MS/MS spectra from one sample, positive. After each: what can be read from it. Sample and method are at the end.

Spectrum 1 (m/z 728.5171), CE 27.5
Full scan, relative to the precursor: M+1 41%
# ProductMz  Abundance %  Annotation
69.0706  9  C5H9+
83.0863  16  C6H11+
89.0604  64  C4H9O2+
93.0704  12  C7H9+
95.0863  7  C7H11+
107.0860  20  C8H11+
109.1017  8  C8H13+
121.1017  25  C9H13+
133.0863  66  C6H13O3+
135.1172  100  C10H15+
149.1177  10  C7H17O3+
149.1329  12  C11H17+
177.1127  19  C8H17O4+
191.1798  22  C14H23+
ID: Best ion formula, uncertain: C36H74NO13+. This spectrum alone may not be enough to confirm it. Retention 243 s.
Possible structures for C36H70O13 [M+NH4]+ (probability): CCCCCCCCCC(=O)OCCOCCOCCOCCOCCOCCOCCOCCOCCOCCOC(=O)CCCCC, p=0.12 | CCCCC(CC)C(=O)OCCOCCOCCOCCOCCOCCOCCOCCOCCOCCOC(=O)C(CC)CCCC, p=0.08 | CCCCCCCC(=O)OCCOCCOCCOCCOCCOCCOCCOCCOCCOCCOC(=O)C(CC)CCCC, p=0.04 | other, p=0.76

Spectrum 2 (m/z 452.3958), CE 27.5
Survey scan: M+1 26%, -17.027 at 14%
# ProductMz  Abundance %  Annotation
87.0811  4  C5H11O+
89.0604  100
107.0708  10  C4H11O3+
121.1229  4
133.0863  87
145.1226  10  C8H17O2+
149.1176  17  C7H17O3+
151.0970  9  C6H15O4+
155.0707  9  C8H11O3+
163.1333  11  C8H19O3+
177.1126  15
195.1232  8  C8H19O5+
217.1076  4
239.1494  38  C10H23O6+
ID: Likely formula C24H50O6 ([M+NH4]+, ion C24H54NO6+). Retention 239 s.
Possible structures for C24H50O6 [M+NH4]+ (probability): CCCCCCCCCCCCCCOCCOCCOCCOCCOCCO, p=0.30 | CCCCCCCCCCOCCOCCOCCOCCOCCOCCCC, p=0.09 | other, p=0.61

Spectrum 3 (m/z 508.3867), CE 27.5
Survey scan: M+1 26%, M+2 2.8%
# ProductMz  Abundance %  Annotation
83.0862  15  C6H11+
89.0604  44  C4H9O2+
95.0861  16  C7H11+
104.1076  100
107.0860  13  C8H11+
109.1017  13  C8H13+
121.1017  21  C9H13+
133.0863  48  C6H13O3+
135.1172  73  C10H15+
184.0738  15  C9H12O4+•
191.1799  21  C14H23+
195.1232  23  C8H19O5+
239.1493  14  C10H23O6+
283.1758  15  C12H27O7+
ID: Best ion formula, uncertain: C26H54NO8+. This scan alone may not settle the call. Retention 245 s.

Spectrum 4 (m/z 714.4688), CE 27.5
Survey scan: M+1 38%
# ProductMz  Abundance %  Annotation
141.0661  8  C6H9N2O2+
159.0768  51  C6H11N2O3+
176.1199  4
219.1747  7  C15H23O+
232.1823  4
307.1293  100  C15H19N2O5+
325.1401  14  C15H21N2O6+
363.1915  12  C19H27N2O5+
380.1946  4
381.1985  4  C26H25N2O+
455.1822  10
473.1929  31  C24H29N2O8+
529.2510  4
ID: [M+NH4]+ of C40H60N2O8, probably Antioxidant 697, CC(C)(C)c1cc(CCC(=O)OCCNC(=O)C(=O)NCCOC(=O)CCc2cc(C(C)(C)C)c(O)c(C(C)(C)C)c2)cc(C(C)(C)C)c1O. Retention 236 s.
Possible structures for C40H60N2O8 [M+NH4]+ (probability): Antioxidant 697, CC(C)(C)c1cc(CCC(=O)OCCNC(=O)C(=O)NCCOC(=O)CCc2cc(C(C)(C)C)c(O)c(C(C)(C)C)c2)cc(C(C)(C)C)c1O, p=0.84 | other, p=0.16

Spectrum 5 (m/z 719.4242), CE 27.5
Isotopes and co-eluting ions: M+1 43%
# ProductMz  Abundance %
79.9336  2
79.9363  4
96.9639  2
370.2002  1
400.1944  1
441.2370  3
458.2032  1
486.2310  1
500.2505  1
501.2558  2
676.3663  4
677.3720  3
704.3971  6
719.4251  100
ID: Best ion formula, uncertain: C40H60N2NaO8+. Another ion of the same compound would help confirm this. Retention 237 s.

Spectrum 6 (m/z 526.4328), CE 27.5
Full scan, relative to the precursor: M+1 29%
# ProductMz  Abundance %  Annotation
57.0708  13  C4H9+
69.0706  6  C5H9+
71.0863  16  C5H11+
85.1019  9  C6H13+
89.0604  91
96.9620  8
96.9656  10
102.0920  9
107.0709  8  C4H11O3+
133.0863  100
149.1177  17  C7H17O3+
164.9209  5
177.1122  19
327.2017  14  C14H31O8+
ID: Likely formula C27H56O8 ([M+NH4]+, ion C27H60NO8+). Class: Organooxygen compounds. Retention 241 s.
Possible structures for C27H56O8 [M+NH4]+ (probability): CCCCCCCCCCCCCOCCOCCOCCOCCOCCOCCOCCO, p=0.13 | CC(C)CCCCCCCCCCOCCOCCOCCOCCOCCOCCOCCO, p=0.07 | CCCCCCCCCCCC(C)OCCOCCOCCOCCOCCOCCOCCO (in silico), p=0.04 | other, p=0.76

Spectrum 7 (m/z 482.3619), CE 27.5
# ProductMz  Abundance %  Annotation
57.0708  7  C4H9+
71.0864  9  C5H11+
85.1019  6  C6H13+
86.0971  7  C5H12N+
89.0604  49
96.9642  4
104.1076  100  C5H14NO+
133.0863  44
149.1176  11  C7H17O3+
177.1127  10
184.0738  13  C5H15NO4P+
220.9351  4
283.1757  10
482.3636  7  precursor
ID: Likely formula C24H52NO6P ([M+H]+, ion C24H53NO6P+). The spectrum may be mixed. Retention 243 s.

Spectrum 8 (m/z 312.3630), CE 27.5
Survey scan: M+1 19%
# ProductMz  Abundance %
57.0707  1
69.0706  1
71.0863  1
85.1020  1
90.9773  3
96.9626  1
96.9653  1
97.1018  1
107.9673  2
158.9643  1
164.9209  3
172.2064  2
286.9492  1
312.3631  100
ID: By mass alone: 172.2064 C11H26N+, 97.1018 C7H13+. No confident formula. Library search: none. Retention 240 s.

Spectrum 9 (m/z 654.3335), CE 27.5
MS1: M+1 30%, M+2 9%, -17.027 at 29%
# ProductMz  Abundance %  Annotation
57.0708  3
337.0241  6  C11H15O8P2+
393.0879  6  C15H23O8P2+
469.1192  4
525.1814  36  C25H35O8P2+
581.2443  100  C29H43O8P2+ (C4H11N lost)
637.3066  23  C33H51O8P2+ (NH3 lost)
641.3026  3
ID: Best ion formula, uncertain: C33H54NO8P2+. Retention 242 s.
Possible structures for C33H50O8P2 [M+NH4]+ (probability): CC(C)(C)c1ccc(OP2(=O)OCC3(CO2)COP(=O)(Oc2ccc(C(C)(C)C)cc2C(C)(C)C)OC3)c(C(C)(C)C)c1, p=0.29 | other, p=0.71

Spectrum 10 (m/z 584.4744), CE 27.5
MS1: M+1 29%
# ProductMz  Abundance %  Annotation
89.0604  100  C4H9O2+
96.9641  11
102.0919  6
107.0708  9  C4H11O3+
133.0863  95  C6H13O3+
149.1175  20  C7H17O3+
159.0768  33
161.0962  7  C11H13O+
164.9209  8
176.1199  52  C12H16O+•
177.1125  24  C8H17O4+
203.1073  6  C13H15O2+
232.1830  5
380.1947  6
ID: Likely formula C30H62O9 ([M+NH4]+, ion C30H66NO9+). Retention 237 s.
Possible structures for C30H62O9 [M+NH4]+ (probability): CCCCCCCCCCCCCCOCCOCCOCCOCCOCCOCCOCCOCCO, p=0.48 | other, p=0.52

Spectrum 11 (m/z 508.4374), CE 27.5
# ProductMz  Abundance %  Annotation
83.0863  9  C6H11+
86.0971  7
89.0604  20
95.0862  9  C7H11+
104.1076  100
107.0860  9  C8H11+
109.1019  8  C8H13+
121.1017  8  C9H13+
133.0863  24
135.1172  45  C10H15+
184.0738  13  C9H12O4+•
191.1800  12  C14H23+
195.1231  9
239.1495  8
ID: Best ion formula, uncertain: C31H58NO4+. This spectrum alone may not be enough to confirm it. The spectrum may be mixed. Retention 241 s.

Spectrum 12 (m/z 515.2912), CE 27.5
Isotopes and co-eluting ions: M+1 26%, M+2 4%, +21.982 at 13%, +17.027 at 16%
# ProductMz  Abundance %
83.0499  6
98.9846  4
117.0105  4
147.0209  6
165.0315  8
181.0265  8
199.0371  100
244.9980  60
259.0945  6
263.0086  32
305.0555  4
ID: Tentative formulas, best first: C23H49O8P2+, score 0.53. If right, neutral C23H48O8P2, [M+H]+. Assuming C23H49O8P2+: peaks explained: 305.0555 C8H19O8P2+, 263.0086 C5H13O8P2+, 244.9980 C5H11O7P2+, 181.0265 C5H10O5P+, 165.0315 C5H10O4P+, 147.0209 C5H8O3P+, 83.0499 C5H7O+. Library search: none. Retention 244 s.

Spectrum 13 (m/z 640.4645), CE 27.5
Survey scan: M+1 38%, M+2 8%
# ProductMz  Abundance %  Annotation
83.0863  12  C6H11+
89.0604  55  C4H9O2+
96.9651  10
107.0861  20  C8H11+
121.1017  22  C9H13+
123.1172  10  C9H15+
133.0863  55  C6H13O3+
135.1172  100  C10H15+
159.0767  15
176.1199  19  C12H16O+•
177.1127  13  C8H17O4+
191.1798  25  C14H23+
216.1234  15  C10H18NO4+
239.1497  11  C10H23O6+
ID: Best ion formula, uncertain: C32H66NO11+. This spectrum alone may not be enough to confirm it. Retention 242 s.

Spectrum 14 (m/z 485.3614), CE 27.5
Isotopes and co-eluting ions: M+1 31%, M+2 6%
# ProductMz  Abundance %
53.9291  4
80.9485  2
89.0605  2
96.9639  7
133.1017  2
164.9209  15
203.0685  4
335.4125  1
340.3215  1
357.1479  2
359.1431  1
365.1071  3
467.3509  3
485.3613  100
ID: Best ion formula, uncertain: C29H50NaO4+. Retention 244 s.

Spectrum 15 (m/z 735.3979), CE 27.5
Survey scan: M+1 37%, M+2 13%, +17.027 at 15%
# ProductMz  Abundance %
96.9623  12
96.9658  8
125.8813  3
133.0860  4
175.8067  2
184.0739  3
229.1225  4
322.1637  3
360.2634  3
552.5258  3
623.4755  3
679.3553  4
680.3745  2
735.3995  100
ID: Best ion formula, uncertain: C40H60KN2O8+. Another ion of the same compound would help confirm this. Retention 238 s.

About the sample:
Organism or sample type: Homo sapiens
MS platform: Thermo Q Exactive Orbitrap
Study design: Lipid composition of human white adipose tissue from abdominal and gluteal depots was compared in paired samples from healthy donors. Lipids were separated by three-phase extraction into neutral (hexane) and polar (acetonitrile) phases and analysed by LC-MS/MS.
Material: adipose tissue
Clinical group: healthy
Extract: acetonitrile phase (polar lipids)
Sample: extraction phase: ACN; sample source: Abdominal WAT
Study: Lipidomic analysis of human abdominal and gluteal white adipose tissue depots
